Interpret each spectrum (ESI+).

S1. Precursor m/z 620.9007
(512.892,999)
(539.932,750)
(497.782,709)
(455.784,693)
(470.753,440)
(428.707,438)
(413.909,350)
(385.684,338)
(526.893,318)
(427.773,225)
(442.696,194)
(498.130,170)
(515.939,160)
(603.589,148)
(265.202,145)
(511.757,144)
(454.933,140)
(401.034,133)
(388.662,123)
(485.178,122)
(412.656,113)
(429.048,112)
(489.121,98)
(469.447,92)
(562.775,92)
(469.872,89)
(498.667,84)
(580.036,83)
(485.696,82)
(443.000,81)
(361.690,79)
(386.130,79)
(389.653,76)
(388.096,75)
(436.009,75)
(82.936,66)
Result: Likely inorganic or metal-containing ion. Retention 34.5 min.

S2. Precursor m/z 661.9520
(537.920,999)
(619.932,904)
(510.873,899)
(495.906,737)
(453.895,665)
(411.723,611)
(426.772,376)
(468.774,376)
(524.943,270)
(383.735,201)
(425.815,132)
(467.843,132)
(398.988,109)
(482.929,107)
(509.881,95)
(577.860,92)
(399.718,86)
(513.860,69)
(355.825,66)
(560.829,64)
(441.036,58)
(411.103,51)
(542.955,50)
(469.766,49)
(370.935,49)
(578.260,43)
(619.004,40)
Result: Likely inorganic or metal-containing ion. Retention 34.5 min.

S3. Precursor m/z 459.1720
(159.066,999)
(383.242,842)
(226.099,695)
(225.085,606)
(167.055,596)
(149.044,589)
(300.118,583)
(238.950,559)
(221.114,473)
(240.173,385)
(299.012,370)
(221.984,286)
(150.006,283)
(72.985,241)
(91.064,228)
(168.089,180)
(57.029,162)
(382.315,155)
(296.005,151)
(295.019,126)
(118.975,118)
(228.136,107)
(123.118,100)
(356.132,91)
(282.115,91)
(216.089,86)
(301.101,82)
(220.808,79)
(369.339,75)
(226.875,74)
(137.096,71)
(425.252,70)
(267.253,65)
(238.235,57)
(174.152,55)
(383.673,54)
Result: No confident formula. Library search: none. Retention 34.5 min.

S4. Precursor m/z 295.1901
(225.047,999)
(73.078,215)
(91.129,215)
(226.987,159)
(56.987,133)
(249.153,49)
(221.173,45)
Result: Likely siloxane background ion. A better scan would help confirm this. Retention 34.5 min.

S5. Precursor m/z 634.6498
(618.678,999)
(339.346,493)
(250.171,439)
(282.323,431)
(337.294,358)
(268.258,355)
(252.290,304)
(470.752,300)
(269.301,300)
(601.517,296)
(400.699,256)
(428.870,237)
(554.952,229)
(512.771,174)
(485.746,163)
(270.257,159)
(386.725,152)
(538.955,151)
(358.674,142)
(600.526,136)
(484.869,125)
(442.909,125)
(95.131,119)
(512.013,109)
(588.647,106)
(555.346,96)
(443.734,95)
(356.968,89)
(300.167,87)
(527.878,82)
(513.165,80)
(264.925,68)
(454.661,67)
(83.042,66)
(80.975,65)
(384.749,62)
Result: Tentative composition C42H84NO2+. A better scan would help confirm this. Some main peaks are unassigned, so the spectrum may be mixed. Retention 34.5 min.

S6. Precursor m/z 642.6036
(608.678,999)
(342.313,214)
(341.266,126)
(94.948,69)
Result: Tentative composition C39H80NO5+. Some main peaks are unassigned, so the spectrum may be mixed. Retention 34.5 min.

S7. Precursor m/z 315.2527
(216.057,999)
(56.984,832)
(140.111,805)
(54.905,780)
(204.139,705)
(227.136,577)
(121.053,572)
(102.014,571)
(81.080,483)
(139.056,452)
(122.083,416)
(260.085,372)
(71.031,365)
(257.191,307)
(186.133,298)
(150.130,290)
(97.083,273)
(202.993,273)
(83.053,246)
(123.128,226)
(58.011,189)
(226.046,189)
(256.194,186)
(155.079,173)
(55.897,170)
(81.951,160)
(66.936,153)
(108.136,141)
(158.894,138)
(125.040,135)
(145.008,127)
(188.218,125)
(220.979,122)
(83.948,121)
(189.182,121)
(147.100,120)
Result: Composition C18H35O4+; not identified further. A better scan would help confirm this. Some main peaks are unassigned, so the spectrum may be mixed. Retention 34.5 min.

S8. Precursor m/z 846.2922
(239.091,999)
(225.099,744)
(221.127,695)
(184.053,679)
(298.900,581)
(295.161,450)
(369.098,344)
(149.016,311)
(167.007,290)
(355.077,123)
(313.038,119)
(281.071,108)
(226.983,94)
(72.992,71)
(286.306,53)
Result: Likely siloxane background ion. A better scan would help confirm this. Retention 34.5 min.

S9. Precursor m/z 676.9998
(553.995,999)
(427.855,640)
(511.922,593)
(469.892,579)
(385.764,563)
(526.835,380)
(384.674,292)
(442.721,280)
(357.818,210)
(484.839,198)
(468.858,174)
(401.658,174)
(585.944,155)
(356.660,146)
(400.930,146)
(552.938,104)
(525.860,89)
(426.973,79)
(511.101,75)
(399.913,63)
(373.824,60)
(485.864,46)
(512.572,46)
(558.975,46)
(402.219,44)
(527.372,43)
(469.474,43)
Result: Likely inorganic or metal-containing ion. Retention 34.5 min.

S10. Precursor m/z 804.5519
(622.505,999)
(746.539,361)
(183.995,293)
(146.945,163) CHNaO5P+
(86.001,118)
(621.466,109)
(600.469,45)
(608.410,41)
Result: C44H80NNaO8P+; most likely C44H80NO8P as [M+Na]+. No structure assigned. Likely class: Glycerophospholipids. A better scan would help confirm this. Retention 34.5 min.

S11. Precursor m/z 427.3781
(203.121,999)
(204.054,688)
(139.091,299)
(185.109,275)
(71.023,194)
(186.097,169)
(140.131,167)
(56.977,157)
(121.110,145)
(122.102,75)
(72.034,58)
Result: Composition C26H51O4+; not identified further. A better scan would help confirm this. Some main peaks are unassigned, so the spectrum may be mixed. Retention 34.5 min.

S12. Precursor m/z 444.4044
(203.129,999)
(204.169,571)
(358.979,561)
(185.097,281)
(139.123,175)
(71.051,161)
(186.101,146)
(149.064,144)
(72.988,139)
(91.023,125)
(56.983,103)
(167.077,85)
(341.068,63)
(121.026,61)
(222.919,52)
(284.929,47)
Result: Tentative composition C26H54NO4+. Some main peaks are unassigned, so the spectrum may be mixed. Retention 34.5 min.

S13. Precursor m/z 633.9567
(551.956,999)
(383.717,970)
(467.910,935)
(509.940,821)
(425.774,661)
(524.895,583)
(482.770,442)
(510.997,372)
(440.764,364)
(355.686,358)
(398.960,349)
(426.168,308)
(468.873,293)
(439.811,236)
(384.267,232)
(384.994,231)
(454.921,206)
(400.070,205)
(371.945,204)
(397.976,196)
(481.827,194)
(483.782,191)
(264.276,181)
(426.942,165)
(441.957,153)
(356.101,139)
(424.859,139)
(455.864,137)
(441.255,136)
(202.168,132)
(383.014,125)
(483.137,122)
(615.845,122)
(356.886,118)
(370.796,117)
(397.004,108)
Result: Likely inorganic or metal-containing ion. Retention 34.5 min.

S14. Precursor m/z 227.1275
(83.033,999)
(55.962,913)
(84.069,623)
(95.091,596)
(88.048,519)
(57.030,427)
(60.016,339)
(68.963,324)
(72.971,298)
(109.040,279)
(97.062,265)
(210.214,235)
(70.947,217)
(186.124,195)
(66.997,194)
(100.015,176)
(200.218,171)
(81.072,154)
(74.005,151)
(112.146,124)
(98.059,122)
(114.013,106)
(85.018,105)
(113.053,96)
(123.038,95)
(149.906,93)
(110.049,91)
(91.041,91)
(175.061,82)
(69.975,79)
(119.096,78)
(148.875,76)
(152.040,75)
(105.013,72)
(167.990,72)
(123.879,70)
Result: Composition C12H19O4+; not identified further. A better scan would help confirm this. Some main peaks are unassigned, so the spectrum may be mixed. Retention 34.5 min.

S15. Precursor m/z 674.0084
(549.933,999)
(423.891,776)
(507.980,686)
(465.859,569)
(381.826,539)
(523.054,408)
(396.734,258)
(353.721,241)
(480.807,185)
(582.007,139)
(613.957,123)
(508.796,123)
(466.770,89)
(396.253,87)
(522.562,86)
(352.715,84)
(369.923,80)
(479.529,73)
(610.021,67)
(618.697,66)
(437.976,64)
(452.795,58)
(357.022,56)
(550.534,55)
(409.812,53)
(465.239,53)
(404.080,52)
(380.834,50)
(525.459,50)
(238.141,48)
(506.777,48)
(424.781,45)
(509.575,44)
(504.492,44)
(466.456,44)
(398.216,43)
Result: Likely inorganic or metal-containing ion. Retention 34.5 min.

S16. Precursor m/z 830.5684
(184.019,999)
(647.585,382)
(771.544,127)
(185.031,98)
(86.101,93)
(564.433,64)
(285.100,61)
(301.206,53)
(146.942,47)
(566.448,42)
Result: Tentative composition C48H81NO8P+. A better scan would help confirm this. Some main peaks are unassigned, so the spectrum may be mixed. Retention 34.5 min.

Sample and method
Sample origin: Homo sapiens
Mass spectrometer: Orbitrap Eclipse
Preparation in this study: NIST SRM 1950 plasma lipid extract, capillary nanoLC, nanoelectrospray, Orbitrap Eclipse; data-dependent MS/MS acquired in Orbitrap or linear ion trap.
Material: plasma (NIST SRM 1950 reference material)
Method: MS/MS in quadrupole linear ion trap
Study: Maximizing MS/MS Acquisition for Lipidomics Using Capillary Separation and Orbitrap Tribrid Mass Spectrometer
Tags: lipidomics, nanoLC, tribrid instrument
